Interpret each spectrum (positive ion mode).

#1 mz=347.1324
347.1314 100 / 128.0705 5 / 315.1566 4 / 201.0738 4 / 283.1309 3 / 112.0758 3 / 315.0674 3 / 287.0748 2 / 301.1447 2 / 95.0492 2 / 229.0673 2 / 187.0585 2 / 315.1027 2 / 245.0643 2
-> Mass differences fit C6H10O4 to 201.0738. By mass alone: 128.0705 C6H10NO2+, 112.0758 C6H10NO+, 95.0492 C6H7O+. Formula: undetermined. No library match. RT 1.5 min.

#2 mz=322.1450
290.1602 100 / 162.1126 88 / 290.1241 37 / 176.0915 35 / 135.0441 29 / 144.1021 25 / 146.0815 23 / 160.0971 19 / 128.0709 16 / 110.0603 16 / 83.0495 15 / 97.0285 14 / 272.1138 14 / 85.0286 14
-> By mass alone: 162.1126 C7H16NO3+, 146.0815 C6H12NO3+, 144.1021 C7H14NO2+. Formula: undetermined. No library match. RT 1.0 min.

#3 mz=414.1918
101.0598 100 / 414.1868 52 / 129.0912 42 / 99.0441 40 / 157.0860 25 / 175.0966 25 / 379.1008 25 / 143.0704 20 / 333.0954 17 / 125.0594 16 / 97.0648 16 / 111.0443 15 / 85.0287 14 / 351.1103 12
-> By mass alone: 129.0912 C7H13O2+, 101.0598 C5H9O2+, 99.0441 C5H7O2+. Candidate ion formulas, none certain: C23H28NO6+ (78% of fragment height). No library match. RT 2.2 min.

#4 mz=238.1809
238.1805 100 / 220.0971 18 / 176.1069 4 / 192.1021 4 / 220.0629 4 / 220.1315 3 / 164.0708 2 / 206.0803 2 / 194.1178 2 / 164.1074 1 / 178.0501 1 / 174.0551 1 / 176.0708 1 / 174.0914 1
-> By mass alone: 164.1074 C10H14NO+. Formula: undetermined. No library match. RT 1.9 min.

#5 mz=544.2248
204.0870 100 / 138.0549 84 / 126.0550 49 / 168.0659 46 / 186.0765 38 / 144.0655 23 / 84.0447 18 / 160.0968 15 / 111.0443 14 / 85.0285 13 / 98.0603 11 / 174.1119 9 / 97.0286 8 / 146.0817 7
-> [M+H]+ of C21H37NO15; a weak lead is COC1OC(CO)C(O)C(OC2OC(CO)C(O)C(O)C2OC2OC(C)C(O)C(O)C2O)C1NC(C)=O or something close to it. Class: Organooxygen compounds. Confidence 0.51. RT 1.0 min.

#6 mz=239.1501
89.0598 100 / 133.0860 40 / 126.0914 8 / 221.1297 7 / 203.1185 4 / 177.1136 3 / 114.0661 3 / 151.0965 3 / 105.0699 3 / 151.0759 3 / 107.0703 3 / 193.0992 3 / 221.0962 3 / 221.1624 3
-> Likely pentaethylene glycol, OCCOCCOCCOCCOCCO (C10H22O6, [M+H]+). Class: Organooxygen compounds. Confidence 0.76. RT 2.2 min.
Chance of each structure for C10H22O6 [M+H]+: pentaethylene glycol, OCCOCCOCCOCCOCCO 0.76 | other 0.24

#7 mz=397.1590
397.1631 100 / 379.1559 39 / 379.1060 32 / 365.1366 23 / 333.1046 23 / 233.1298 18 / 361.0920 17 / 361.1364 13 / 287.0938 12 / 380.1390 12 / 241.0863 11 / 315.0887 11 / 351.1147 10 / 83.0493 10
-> By mass alone: 83.0493 C5H7O+. Formula: undetermined. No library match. RT 2.2 min.

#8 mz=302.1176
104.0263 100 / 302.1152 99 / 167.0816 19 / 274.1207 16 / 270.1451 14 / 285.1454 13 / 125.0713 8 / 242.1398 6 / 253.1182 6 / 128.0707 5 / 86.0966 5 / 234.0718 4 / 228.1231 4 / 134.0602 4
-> By mass alone: 167.0816 C8H11N2O2+, 128.0707 C6H10NO2+, 125.0713 C6H9N2O+. Candidate ion formulas, none certain: C12H20N3O4S+ (67% of fragment height). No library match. RT 2.3 min.

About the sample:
Source given for the study: environmental samples
Instrument: Q Exactive
Extract: solid phase extraction (PPL), methanol
Method: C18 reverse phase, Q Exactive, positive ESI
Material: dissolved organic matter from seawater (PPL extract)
Data set: Lab ETNP 2017 and 2018
Tags: DOM, marine metabolomes
Repository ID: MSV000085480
